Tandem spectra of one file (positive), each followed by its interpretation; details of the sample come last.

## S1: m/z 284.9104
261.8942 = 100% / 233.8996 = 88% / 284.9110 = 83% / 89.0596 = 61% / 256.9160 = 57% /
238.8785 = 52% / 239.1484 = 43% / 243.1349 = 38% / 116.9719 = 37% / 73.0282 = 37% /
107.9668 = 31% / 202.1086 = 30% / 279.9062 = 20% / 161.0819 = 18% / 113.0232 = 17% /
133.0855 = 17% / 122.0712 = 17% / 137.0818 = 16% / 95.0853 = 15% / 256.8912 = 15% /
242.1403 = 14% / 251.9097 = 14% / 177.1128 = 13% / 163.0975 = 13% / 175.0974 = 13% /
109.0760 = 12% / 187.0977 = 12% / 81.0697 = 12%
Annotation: Reads as inorganic or metal-containing ion. A better scan would help confirm this. (p = 0.78). It comes off at 11.7 min.

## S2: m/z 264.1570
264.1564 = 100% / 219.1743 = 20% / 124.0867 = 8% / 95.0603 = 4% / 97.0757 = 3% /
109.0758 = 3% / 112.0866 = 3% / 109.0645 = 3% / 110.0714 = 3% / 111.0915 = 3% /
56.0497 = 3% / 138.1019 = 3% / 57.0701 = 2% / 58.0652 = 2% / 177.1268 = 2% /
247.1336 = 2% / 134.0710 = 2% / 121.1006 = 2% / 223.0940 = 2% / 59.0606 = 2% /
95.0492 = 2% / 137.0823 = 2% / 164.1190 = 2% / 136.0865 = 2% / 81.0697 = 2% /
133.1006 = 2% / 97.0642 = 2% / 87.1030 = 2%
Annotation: By mass alone: 121.1006 C9H13+, 112.0866 C5H10N3+, 111.0915 C6H11N2+, 109.0645 C7H9O+, 97.0757 C5H9N2+, 58.0652 C3H8N+, 57.0701 C4H9+, 56.0497 C3H6N+. It comes off at 11.7 min.

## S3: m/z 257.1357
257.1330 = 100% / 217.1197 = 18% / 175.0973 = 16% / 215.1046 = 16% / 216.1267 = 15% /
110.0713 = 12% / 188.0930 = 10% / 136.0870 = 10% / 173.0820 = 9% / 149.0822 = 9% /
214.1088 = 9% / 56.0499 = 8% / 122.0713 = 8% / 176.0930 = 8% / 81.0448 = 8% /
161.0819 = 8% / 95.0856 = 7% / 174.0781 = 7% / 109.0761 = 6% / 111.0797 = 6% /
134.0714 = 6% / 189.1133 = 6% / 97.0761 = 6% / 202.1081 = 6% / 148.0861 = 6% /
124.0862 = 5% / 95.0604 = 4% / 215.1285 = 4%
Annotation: By mass alone: 161.0819 C8H9N4+, 149.0822 C7H9N4+, 136.0870 C7H10N3+, 122.0713 C6H8N3+, 110.0713 C5H8N3+, 95.0856 C7H11+, 81.0448 C4H5N2+, 56.0499 C3H6N+. Commonly read as 110.0713 (histidine immonium), though other structures fit. It comes off at 11.7 min.

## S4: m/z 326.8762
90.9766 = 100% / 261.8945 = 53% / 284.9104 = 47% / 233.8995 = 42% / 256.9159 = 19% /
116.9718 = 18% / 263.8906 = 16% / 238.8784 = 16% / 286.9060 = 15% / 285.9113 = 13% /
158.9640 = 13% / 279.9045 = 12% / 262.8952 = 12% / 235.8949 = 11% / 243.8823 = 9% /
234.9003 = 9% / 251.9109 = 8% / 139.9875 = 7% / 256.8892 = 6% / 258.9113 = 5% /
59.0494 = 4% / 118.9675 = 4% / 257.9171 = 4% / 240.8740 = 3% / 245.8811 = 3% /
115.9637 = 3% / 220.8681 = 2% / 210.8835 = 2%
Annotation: Reads as inorganic or metal-containing ion. (p = 0.80). It comes off at 11.7 min.

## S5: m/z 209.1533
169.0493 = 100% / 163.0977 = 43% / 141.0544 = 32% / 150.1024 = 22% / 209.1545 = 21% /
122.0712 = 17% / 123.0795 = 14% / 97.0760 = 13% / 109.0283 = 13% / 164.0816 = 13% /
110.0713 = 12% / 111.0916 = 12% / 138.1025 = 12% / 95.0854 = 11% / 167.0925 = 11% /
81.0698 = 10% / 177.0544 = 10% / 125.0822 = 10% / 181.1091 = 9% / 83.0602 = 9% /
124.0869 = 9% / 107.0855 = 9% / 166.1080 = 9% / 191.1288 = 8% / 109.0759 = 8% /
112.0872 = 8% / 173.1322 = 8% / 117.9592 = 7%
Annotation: Ion formula probably C13H21O2+. The call may need more than this one scan. Much of the strong signal is not assigned to this ion. It comes off at 11.7 min.

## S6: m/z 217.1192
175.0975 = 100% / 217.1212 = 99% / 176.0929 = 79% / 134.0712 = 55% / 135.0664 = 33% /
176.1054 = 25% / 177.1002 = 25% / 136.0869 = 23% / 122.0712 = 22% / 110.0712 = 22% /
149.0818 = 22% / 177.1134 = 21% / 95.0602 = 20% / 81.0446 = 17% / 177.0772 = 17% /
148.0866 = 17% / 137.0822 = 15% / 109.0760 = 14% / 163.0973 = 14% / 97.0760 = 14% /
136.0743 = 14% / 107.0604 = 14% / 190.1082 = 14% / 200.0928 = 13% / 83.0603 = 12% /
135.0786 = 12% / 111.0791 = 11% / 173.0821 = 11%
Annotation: Main product ions: 176.0929 C8H10N5+, 175.0975 C9H11N4+, 135.0664 C6H7N4+, 134.0712 C7H8N3+. Ion formula probably C10H13N6+. (p = 0.74). It comes off at 11.8 min.

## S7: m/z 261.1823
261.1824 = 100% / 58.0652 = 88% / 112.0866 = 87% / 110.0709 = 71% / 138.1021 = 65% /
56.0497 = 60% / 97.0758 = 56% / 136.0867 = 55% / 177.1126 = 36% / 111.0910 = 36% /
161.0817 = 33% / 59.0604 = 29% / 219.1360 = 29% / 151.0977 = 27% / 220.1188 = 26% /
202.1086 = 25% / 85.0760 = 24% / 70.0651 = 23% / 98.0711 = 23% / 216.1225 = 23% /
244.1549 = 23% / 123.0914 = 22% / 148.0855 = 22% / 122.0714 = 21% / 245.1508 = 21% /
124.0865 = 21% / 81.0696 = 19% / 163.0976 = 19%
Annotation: Formula candidates: C13H21N6+, score 0.44. Precursor loses NH3 to 244.1549, C3H6 to 219.1360, C3H9N to 202.1086. By mass alone: 138.1021 C7H12N3+, 136.0867 C7H10N3+, 112.0866 C5H10N3+, 111.0910 C6H11N2+, 110.0709 C5H8N3+, 97.0758 C5H9N2+, 58.0652 C3H8N+, 56.0497 C3H6N+. Commonly read as 110.0709 (histidine immonium), though other structures fit. It comes off at 11.8 min.

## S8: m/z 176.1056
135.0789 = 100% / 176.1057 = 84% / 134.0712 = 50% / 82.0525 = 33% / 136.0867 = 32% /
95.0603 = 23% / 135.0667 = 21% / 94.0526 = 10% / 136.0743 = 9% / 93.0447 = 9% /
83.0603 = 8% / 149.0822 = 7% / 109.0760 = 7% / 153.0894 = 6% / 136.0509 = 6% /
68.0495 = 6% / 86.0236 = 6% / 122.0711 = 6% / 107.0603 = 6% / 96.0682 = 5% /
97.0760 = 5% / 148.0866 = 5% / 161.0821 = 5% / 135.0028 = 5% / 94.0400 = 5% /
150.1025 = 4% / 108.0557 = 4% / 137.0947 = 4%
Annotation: By mass alone: 149.0822 C7H9N4+, 136.0867 C7H10N3+, 135.0667 C6H7N4+, 134.0712 C7H8N3+, 122.0711 C6H8N3+, 109.0760 C6H9N2+, 107.0603 C6H7N2+, 68.0495 C4H6N+. It comes off at 11.8 min.

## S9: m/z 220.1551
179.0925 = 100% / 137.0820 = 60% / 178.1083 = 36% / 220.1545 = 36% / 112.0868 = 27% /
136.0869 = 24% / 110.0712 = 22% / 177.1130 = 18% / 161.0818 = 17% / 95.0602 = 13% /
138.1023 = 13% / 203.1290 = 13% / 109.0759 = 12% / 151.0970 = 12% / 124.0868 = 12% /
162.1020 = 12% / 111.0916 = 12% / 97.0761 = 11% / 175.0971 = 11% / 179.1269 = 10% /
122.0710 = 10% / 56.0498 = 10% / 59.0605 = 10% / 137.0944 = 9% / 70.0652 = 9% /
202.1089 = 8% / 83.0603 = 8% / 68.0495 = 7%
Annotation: Ion formula probably C11H18N5+. (p = 0.52). It comes off at 11.9 min.

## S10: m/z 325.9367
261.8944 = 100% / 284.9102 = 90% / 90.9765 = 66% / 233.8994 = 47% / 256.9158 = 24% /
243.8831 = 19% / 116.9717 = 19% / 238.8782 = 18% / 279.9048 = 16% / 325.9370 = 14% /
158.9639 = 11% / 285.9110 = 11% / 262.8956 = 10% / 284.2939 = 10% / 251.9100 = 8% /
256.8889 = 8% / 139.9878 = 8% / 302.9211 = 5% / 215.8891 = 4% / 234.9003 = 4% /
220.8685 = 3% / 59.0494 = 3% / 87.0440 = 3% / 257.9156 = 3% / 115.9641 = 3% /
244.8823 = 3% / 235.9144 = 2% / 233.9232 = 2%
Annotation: Reads as inorganic or metal-containing ion. (p = 0.80). It comes off at 11.9 min.

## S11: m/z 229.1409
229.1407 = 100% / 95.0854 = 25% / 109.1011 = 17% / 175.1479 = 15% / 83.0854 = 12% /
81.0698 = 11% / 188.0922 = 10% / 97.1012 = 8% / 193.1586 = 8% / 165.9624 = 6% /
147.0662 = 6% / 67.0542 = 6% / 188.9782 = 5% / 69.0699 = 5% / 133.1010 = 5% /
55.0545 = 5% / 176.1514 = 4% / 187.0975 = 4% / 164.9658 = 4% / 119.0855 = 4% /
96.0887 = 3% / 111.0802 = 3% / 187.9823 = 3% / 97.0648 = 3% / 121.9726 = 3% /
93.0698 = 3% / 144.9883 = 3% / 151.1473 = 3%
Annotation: No confident match or formula. It comes off at 11.9 min.

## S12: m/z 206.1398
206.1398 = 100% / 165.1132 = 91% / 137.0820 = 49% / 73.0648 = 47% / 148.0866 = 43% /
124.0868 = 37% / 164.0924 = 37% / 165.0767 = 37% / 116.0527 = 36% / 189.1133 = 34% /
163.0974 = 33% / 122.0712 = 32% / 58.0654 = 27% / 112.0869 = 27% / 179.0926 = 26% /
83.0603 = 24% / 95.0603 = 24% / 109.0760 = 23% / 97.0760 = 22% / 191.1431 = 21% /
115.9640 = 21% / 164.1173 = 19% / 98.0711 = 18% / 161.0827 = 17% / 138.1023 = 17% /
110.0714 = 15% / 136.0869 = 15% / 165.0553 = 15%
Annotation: Ion formula probably C10H16N5+. (p = 0.88). It comes off at 11.9 min.

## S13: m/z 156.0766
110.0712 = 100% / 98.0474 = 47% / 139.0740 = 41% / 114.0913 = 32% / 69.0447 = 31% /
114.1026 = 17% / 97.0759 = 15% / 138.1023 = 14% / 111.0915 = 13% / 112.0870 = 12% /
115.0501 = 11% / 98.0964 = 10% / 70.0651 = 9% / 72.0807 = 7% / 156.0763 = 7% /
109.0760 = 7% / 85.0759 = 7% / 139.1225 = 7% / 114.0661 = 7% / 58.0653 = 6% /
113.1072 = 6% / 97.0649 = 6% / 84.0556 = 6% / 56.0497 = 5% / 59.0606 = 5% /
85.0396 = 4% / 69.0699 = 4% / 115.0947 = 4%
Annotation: Tentatively histidine, NC(Cc1c[nH]cn1)C(=O)O (C6H9N3O2, [M+H]+). (p = 0.56). It comes off at 11.9 min.
Chance of each structure for C6H9N3O2 [M+H]+: 56% histidine, NC(Cc1c[nH]cn1)C(=O)O; 44% not listed

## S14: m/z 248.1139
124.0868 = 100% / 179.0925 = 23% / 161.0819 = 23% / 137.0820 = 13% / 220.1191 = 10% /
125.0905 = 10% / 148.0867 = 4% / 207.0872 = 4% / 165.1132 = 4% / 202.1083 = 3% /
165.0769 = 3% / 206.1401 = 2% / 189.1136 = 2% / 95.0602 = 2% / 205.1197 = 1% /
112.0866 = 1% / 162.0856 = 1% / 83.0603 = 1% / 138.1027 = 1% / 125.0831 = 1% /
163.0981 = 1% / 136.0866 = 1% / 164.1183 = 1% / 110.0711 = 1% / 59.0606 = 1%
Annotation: Peaks explained: 179.0925 C8H11N4O+, 161.0819 C8H9N4+, 124.0868 C6H10N3+. Ion formula probably C11H14N5O2+. (p = 0.61). It comes off at 11.9 min.

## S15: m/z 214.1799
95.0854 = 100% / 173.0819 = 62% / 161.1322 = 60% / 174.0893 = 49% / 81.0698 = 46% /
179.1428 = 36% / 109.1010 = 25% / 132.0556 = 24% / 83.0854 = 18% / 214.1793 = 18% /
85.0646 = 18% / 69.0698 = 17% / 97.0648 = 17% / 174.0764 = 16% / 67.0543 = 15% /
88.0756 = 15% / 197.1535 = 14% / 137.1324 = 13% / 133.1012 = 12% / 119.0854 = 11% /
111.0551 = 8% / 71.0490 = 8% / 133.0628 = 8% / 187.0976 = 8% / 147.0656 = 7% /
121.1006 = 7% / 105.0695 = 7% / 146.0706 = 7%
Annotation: Ion C12H24NO2+, likely [M+NH4]+ of C12H20O2; structure open. (p = 0.76). It comes off at 12.0 min.

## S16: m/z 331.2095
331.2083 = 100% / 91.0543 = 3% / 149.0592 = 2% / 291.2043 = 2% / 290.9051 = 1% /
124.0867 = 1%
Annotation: By mass alone: 124.0867 C6H10N3+, 91.0543 C7H7+. Commonly read as 91.0543 (benzyl or tropylium), though other structures fit. It comes off at 12.0 min.

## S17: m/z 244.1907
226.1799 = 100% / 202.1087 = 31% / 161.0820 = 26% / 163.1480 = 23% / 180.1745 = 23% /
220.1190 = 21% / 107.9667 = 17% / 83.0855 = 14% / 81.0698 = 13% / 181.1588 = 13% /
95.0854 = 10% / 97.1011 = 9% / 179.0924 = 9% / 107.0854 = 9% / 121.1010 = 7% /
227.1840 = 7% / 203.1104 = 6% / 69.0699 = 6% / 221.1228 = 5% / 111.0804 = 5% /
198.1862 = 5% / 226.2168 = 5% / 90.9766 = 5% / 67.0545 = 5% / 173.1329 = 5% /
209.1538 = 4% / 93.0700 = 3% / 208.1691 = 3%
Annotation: Ion C13H26NO3+, likely [M+H]+ of C13H25NO3; structure open. (p = 0.89). It comes off at 12.0 min.
Chance of each structure for C13H25NO3 [M+H]+: 13% 13-amino-13-oxotridecanoic acid, NC(=O)CCCCCCCCCCCC(=O)O (in silico); 3% 12-formamidododecanoic acid, O=CNCCCCCCCCCCCC(=O)O; 84% not listed

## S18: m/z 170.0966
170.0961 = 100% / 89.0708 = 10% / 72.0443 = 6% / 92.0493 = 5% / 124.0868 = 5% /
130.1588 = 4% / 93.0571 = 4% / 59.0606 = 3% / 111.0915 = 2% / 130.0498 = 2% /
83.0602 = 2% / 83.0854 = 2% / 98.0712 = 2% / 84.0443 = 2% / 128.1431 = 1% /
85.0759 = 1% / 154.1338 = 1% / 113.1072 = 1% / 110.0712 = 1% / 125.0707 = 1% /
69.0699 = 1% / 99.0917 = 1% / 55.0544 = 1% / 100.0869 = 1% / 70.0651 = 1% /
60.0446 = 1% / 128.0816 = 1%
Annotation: Ion formula probably C12H12N+. It comes off at 12.0 min.

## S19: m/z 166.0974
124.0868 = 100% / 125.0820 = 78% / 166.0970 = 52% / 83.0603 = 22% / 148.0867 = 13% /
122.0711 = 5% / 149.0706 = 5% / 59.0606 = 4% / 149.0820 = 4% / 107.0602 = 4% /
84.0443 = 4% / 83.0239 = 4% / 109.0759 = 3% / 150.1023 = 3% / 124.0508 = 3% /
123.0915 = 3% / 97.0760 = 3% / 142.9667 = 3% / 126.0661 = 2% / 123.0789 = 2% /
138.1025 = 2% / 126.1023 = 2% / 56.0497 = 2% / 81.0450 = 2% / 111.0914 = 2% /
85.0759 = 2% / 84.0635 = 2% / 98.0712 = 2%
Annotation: Ion C8H12N3O+, likely [M+H]+ of C8H11N3O; structure open. (p = 0.88). It comes off at 12.0 min.
Chance of each structure for C8H11N3O [M+H]+: 9% N-(2,5-dimethylpyrimidin-4-yl)acetamide, CC(=O)Nc1nc(C)ncc1C (in silico); 4% CC(=O)Nc1cnc(C)nc1C (in silico); 4% CC(=O)Nc1nc(C)cnc1C (in silico); 83% not listed

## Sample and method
Source given for the study: built environment
Acquired on: Q Exactive
Preparation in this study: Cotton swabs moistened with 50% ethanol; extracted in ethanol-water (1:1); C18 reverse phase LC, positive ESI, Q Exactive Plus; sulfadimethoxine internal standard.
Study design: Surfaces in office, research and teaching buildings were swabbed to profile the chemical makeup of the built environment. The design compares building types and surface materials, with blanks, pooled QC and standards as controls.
Extract: 50% ethanol
Method: C18 positive ESI Q Exactive Plus
Surface location: building_door_handle
Setting: research building
Material: metal surface swab
Dataset: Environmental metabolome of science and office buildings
